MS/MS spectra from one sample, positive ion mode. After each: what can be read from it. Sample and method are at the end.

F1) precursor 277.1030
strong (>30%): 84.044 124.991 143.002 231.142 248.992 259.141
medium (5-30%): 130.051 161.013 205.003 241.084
The ion is C10H17N2O7+. This scan alone may not settle the call. Much of the strong signal is not assigned to this ion. The spectrum may be mixed. Elutes at 128 s. Energy setting: 32.

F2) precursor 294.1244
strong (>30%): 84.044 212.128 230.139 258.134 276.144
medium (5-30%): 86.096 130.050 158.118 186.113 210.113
Fragments with one fitting formula: 86.096 C5H12N+, 84.044 C4H6NO+. No formula scored well. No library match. The spectrum may be mixed. Elutes at 133 s. Energy setting: 32.

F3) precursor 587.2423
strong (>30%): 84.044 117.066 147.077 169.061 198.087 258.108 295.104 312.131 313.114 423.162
Fragments with one fitting formula: 169.061 C7H9N2O3+, 147.077 C5H11N2O3+, 117.066 C4H9N2O2+, 84.044 C4H6NO+. Candidate ion formulas, none certain: C22H35N8O11+ (93% of fragment height). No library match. Elutes at 133 s. Energy setting: 32.

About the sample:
Species: Homo sapiens
MS platform: Thermo Q Exactive HF-X Orbitrap
Preparation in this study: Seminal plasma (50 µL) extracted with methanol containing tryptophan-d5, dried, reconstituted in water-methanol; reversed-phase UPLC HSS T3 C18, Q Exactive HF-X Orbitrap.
Sample metadata: clinical group: normal semen quality; material: seminal plasma; birth outcome: Not-live birth; seminal quality: NSQ
Dataset: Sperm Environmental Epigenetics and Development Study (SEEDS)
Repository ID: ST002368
